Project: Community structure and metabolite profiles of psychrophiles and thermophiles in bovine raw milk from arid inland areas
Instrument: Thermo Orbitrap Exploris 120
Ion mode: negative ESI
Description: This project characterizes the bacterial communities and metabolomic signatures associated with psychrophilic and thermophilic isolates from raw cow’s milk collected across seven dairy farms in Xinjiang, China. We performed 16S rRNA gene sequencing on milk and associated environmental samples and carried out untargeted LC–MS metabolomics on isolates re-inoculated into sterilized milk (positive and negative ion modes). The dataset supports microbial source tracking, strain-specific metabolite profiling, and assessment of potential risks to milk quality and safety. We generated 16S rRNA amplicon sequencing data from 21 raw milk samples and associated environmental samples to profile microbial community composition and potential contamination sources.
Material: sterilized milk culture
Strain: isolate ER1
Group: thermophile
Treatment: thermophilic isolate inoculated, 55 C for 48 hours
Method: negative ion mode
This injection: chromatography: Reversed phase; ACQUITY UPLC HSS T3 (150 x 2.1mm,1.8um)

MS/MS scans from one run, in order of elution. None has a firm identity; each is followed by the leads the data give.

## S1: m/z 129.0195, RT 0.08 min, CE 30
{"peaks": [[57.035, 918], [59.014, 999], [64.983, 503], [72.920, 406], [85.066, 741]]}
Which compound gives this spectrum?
Likely formula C5H6O4 ([M-H]-, ion C5H5O4-). The spectrum may be mixed.
Peak formulas, by exact mass: m/z 57.035 C3H5O- loss of C2O3 | m/z 59.014 C2H3O2- loss of C3H2O2
Possible structures for C5H6O4 [M-H]- (probability): 18% Acetylpyruvic acid, CC(=O)CC(=O)C(=O)O | 15% 2,5-dioxopentanoic acid, O=CCCC(=O)C(=O)O | 5% 4-formyloxybut-2-enoic acid, O=COCC=CC(=O)O | 3% 2,3-dioxopropyl acetate, CC(=O)OCC(=O)C=O (in silico) | 59% none of these

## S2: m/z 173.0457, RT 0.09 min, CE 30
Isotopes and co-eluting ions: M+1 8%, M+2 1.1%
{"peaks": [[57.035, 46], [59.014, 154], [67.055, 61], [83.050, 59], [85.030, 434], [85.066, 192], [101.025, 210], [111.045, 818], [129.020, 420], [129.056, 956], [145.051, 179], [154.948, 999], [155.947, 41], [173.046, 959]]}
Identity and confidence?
Likely formula C7H10O5 ([M-H]-, ion C7H9O5-).
Peak formulas, by exact mass: m/z 57.035 C3H5O- | m/z 59.014 C2H3O2- | m/z 67.055 C5H7- | m/z 83.050 C5H7O- loss of C2H2O4 | m/z 85.030 C4H5O2- loss of C3H4O3 | m/z 85.066 C5H9O- loss of C2O4 | m/z 101.025 C4H5O3- loss of C3H4O2 | m/z 111.045 C6H7O2- loss of CH2O3 | m/z 129.020 C5H5O4- loss of C2H4O | m/z 129.056 C6H9O3- loss of CO2 | m/z 145.051 C6H9O4- loss of CO | m/z 173.046 precursor
Possible structures for C7H10O5 [M-H]- (probability): 30% 2-Oxoheptanedioic acid, O=C(O)CCCCC(=O)C(=O)O | 5% C=C(C(=O)O)C(O)CCC(=O)O (in silico) | 4% 2-(2-oxoethyl)pentanedioic acid, O=CCC(CCC(=O)O)C(=O)O | 3% O=C(O)CCC1OC(=O)CC1O (in silico) | 58% none of these

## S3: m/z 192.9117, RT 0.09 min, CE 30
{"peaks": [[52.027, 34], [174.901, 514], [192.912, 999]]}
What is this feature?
Reads as inorganic or metal-containing ion. This scan alone may not settle the call.

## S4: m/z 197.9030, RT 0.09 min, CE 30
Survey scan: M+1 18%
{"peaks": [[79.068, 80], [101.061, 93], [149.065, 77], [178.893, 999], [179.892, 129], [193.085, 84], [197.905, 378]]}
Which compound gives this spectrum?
Reads as inorganic or metal-containing ion. This scan alone may not settle the call.

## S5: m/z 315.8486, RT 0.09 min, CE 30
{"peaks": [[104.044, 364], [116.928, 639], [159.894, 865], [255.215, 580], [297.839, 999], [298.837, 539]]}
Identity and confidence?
Reads as inorganic or metal-containing ion.

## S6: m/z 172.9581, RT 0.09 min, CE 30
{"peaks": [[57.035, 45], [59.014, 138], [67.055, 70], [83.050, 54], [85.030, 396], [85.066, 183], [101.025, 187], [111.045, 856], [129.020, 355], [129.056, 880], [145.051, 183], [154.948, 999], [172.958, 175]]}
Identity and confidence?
Neutral losses: H2O to 154.948. Formula: undetermined. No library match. The spectrum may be mixed.

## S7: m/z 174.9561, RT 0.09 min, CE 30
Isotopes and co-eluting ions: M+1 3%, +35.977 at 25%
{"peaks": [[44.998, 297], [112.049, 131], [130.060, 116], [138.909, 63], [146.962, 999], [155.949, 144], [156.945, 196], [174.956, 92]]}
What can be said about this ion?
Neutral losses: H2O to 156.945, CO to 146.962. Formula: undetermined. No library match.

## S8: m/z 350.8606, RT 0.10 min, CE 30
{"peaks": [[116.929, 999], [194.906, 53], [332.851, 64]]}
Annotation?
Reads as inorganic or metal-containing ion.

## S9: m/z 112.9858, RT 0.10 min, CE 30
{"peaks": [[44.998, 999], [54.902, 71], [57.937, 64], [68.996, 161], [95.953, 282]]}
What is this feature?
Composition C2F3O2-; not identified further. Some main peaks are unassigned, so the spectrum may be mixed.

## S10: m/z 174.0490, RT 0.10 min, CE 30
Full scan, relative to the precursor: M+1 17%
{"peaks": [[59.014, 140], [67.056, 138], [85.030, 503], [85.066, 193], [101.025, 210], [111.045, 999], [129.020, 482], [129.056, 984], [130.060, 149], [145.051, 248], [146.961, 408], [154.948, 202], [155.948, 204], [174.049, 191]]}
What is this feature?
Likely formula C7H10O5 ([M-H]-, ion C7H9O5-). The selected precursor is its M+1 isotope peak.

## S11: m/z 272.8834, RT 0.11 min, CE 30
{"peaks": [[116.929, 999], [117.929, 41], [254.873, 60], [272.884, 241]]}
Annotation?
Reads as inorganic or metal-containing ion.

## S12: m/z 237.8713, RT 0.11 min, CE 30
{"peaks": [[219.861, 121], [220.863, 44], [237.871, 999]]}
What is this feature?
Reads as inorganic or metal-containing ion. This scan alone may not settle the call.

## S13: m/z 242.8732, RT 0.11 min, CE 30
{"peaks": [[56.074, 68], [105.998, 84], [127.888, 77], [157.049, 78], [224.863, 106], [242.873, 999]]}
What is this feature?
Reads as inorganic or metal-containing ion. This scan alone may not settle the call.

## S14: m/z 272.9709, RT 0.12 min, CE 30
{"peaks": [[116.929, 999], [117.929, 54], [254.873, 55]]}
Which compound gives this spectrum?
Reads as inorganic or metal-containing ion. The spectrum may be mixed.

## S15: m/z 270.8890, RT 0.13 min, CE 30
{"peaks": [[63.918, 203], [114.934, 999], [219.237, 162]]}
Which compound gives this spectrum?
Reads as inorganic or metal-containing ion. This scan alone may not settle the call.

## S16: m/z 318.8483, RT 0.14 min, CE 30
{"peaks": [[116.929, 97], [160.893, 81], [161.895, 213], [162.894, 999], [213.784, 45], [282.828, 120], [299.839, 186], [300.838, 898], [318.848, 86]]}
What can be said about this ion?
Reads as inorganic or metal-containing ion.

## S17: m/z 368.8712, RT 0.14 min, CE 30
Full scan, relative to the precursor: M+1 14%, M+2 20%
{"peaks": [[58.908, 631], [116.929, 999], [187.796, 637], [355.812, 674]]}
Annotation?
Reads as inorganic or metal-containing ion.

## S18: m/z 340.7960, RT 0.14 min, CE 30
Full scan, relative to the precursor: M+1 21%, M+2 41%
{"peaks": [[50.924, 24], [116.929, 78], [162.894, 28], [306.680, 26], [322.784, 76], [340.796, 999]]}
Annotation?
Reads as inorganic or metal-containing ion.

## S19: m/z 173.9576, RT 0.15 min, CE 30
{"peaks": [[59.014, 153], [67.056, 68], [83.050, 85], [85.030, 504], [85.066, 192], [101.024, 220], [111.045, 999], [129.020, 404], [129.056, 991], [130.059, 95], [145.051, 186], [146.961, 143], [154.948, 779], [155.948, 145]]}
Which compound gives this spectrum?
Formula: undetermined. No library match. The spectrum may be mixed.

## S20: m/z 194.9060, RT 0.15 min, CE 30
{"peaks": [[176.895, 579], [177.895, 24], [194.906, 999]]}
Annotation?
Reads as inorganic or metal-containing ion.

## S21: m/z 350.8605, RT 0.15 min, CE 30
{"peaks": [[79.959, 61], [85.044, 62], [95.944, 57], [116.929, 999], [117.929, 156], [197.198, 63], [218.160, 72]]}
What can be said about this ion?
Reads as inorganic or metal-containing ion.

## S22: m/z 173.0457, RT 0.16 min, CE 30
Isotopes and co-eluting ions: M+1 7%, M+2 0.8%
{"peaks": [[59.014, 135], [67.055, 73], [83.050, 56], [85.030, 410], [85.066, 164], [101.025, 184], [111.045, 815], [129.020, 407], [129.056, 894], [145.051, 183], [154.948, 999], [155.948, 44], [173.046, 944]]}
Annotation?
Likely formula C7H10O5 ([M-H]-, ion C7H9O5-).
Peak formulas, by exact mass: m/z 59.014 C2H3O2- | m/z 67.055 C5H7- | m/z 83.050 C5H7O- loss of C2H2O4 | m/z 85.030 C4H5O2- loss of C3H4O3 | m/z 85.066 C5H9O- loss of C2O4 | m/z 101.025 C4H5O3- loss of C3H4O2 | m/z 111.045 C6H7O2- loss of CH2O3 | m/z 129.020 C5H5O4- loss of C2H4O | m/z 129.056 C6H9O3- loss of CO2 | m/z 145.051 C6H9O4- loss of CO | m/z 173.046 precursor
Possible structures for C7H10O5 [M-H]- (probability): 30% 2-Oxoheptanedioic acid, O=C(O)CCCCC(=O)C(=O)O | 5% C=C(C(=O)O)C(O)CCC(=O)O (in silico) | 4% 2-(2-oxoethyl)pentanedioic acid, O=CCC(CCC(=O)O)C(=O)O | 3% O=C(O)CCC1OC(=O)CC1O (in silico) | 58% none of these

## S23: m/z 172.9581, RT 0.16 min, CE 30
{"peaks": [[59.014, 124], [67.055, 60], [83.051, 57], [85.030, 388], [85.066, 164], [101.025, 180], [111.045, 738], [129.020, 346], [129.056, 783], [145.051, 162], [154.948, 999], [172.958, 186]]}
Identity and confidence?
Neutral losses: H2O to 154.948. Formula: undetermined. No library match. The spectrum may be mixed.

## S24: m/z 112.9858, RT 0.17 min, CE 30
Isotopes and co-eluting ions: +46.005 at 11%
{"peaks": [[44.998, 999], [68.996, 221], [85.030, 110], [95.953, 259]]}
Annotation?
Composition C2F3O2-; not identified further. Some main peaks are unassigned, so the spectrum may be mixed.

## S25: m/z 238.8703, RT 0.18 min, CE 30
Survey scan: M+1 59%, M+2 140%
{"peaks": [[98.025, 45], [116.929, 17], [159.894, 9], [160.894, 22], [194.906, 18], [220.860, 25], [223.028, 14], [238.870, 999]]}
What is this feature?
Reads as inorganic or metal-containing ion.

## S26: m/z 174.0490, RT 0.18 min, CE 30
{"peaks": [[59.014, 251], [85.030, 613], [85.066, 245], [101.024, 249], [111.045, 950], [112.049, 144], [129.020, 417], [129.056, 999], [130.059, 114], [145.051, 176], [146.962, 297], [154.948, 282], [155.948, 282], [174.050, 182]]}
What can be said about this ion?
Likely formula C7H10O5 ([M-H]-, ion C7H9O5-). The selected precursor is its M+1 isotope peak.

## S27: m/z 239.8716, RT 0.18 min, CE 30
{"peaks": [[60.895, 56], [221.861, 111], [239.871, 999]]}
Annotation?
Reads as inorganic or metal-containing ion. This scan alone may not settle the call.

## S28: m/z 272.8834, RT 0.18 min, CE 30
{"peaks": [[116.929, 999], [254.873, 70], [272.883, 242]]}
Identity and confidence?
Reads as inorganic or metal-containing ion.

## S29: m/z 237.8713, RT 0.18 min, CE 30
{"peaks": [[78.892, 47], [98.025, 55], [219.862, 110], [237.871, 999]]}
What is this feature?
Reads as inorganic or metal-containing ion. This scan alone may not settle the call.
